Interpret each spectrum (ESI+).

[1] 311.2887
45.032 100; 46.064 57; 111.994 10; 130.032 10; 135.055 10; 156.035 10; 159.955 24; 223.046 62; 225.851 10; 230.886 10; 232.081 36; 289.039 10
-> Fragments with one fitting formula: 46.064 C2H8N+, 45.032 C2H5O+. Elutes at 24.3 min. CE 20.

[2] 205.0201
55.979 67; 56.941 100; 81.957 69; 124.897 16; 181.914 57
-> Reads as inorganic or metal-containing ion. Elutes at 24.3 min. CE 20.

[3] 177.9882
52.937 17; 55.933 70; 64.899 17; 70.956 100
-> Reads as inorganic or metal-containing ion. Elutes at 25.5 min. CE 20.

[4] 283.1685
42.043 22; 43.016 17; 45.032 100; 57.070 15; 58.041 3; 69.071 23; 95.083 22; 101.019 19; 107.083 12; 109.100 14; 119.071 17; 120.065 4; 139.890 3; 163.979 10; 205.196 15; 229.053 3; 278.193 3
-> Ranked ion formulas (unconfirmed): C16H27O2S+ (score 0.08, explains 56%). Fragments with one fitting formula: 69.071 C5H9+, 45.032 C2H5O+, 43.016 C2H3O+. Elutes at 24.9 min. CE 20.

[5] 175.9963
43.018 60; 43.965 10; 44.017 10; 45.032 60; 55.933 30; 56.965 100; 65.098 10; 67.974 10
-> No annotation. Elutes at 22.8 min. CE 20.

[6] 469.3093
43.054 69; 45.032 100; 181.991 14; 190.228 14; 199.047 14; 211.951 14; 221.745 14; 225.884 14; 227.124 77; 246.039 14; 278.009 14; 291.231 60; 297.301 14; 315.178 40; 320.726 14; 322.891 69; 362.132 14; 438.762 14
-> Fragments with one fitting formula: 45.032 C2H5O+, 43.054 C3H7+. Elutes at 24.3 min. CE 20.

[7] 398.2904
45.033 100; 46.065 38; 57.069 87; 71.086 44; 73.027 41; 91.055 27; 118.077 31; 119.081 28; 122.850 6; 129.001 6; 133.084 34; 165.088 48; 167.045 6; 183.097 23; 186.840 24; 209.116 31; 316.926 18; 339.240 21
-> Fragments with one fitting formula: 71.086 C5H11+, 57.069 C4H9+, 45.033 C2H5O+. Elutes at 24.4 min. CE 20.

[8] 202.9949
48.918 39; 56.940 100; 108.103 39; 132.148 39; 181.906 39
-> Reads as inorganic or metal-containing ion. Elutes at 24.7 min. CE 20.

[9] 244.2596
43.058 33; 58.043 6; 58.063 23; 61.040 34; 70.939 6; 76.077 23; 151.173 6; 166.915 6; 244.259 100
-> Fragments with one fitting formula: 58.063 C3H8N+. Elutes at 25.2 min. CE 20.

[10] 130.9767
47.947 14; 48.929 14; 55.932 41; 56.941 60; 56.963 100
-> Reads as inorganic or metal-containing ion. Elutes at 22.9 min. CE 20.

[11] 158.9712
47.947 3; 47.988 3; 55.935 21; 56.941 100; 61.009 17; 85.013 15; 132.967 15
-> Reads as inorganic or metal-containing ion. Elutes at 23.0 min. CE 20.

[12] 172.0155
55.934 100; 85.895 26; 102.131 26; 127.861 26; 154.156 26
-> Reads as inorganic or metal-containing ion. Elutes at 24.3 min. CE 20.

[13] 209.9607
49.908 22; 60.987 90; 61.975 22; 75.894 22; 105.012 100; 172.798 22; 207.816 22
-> Reads as inorganic or metal-containing ion. The spectrum may be mixed. Elutes at 24.3 min. CE 20.

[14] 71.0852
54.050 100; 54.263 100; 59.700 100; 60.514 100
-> Best ion formula, uncertain: C5H11+. May be an in-source fragment. Much of the strong signal is not assigned to this ion. The spectrum may be mixed. Elutes at 25.0 min. CE 20.

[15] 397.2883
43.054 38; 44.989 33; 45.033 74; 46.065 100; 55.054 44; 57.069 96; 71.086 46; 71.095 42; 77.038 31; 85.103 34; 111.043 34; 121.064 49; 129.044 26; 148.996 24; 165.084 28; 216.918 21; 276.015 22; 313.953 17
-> Best ion formula, uncertain: C23H41O5+. This scan alone may not settle the call. Elutes at 23.6 min. CE 20.

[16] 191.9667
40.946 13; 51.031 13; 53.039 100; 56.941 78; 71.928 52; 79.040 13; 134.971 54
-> Reads as inorganic or metal-containing ion. Elutes at 25.5 min. CE 20.

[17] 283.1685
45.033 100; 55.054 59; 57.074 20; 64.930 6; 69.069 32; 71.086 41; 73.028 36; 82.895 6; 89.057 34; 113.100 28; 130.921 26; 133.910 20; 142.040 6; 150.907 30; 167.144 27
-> Ranked ion formulas (unconfirmed): C19H23O2+ (score 0.78, explains 55%). Top candidate: [M+H]+ of C19H22O2. Fragments with one fitting formula: 71.086 C5H11+, 55.054 C4H7+, 45.033 C2H5O+. Elutes at 23.1 min. CE 20.

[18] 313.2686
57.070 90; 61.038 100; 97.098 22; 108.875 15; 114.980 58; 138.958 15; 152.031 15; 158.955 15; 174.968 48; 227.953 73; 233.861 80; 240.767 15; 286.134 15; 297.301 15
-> Best ion formula, uncertain: C19H37O3+. This scan alone may not settle the call. Much of the strong signal is not assigned to this ion. Elutes at 24.9 min. CE 20.

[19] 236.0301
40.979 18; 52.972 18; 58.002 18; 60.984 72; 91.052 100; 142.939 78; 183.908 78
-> Reads as inorganic or metal-containing ion. Elutes at 23.1 min. CE 20.

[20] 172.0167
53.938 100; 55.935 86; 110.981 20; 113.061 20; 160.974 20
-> Reads as inorganic or metal-containing ion. Elutes at 23.1 min. CE 20.

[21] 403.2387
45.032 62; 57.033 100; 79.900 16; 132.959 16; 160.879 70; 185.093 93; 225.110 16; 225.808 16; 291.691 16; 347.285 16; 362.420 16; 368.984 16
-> Fragments with one fitting formula: 57.033 C3H5O+, 45.032 C2H5O+. Elutes at 24.6 min. CE 20.

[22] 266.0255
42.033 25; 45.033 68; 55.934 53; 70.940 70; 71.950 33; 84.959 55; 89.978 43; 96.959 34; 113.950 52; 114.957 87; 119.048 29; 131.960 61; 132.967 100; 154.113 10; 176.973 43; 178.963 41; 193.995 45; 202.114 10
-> Reads as inorganic or metal-containing ion. Elutes at 23.1 min. CE 20.

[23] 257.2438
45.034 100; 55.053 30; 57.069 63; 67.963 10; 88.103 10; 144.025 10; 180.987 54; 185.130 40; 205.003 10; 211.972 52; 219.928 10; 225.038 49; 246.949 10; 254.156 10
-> The ion is C16H33O2+. This scan alone may not settle the call. Elutes at 24.0 min. CE 20.

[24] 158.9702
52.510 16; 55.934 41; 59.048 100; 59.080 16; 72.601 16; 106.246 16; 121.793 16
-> Reads as inorganic or metal-containing ion. This scan alone may not settle the call. Elutes at 24.1 min. CE 20.

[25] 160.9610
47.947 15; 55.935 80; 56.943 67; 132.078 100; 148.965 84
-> Reads as inorganic or metal-containing ion. The spectrum may be mixed. Elutes at 23.5 min. CE 20.

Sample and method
Species: Homo sapiens
Instrument: Bruker TIMS tof MS
Preparation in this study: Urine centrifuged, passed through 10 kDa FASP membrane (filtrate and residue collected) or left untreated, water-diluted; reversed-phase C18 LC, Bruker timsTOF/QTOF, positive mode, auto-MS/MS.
Sample: material: urine; extract: FASP filtrate; chromatography: Reversed phase; Bruker Intensity Solo 1.8 C18-2 (2.1 × 100 mm 1.8 μm 90 Å); sample source: Urine; factor: Metabolite peak Area
Data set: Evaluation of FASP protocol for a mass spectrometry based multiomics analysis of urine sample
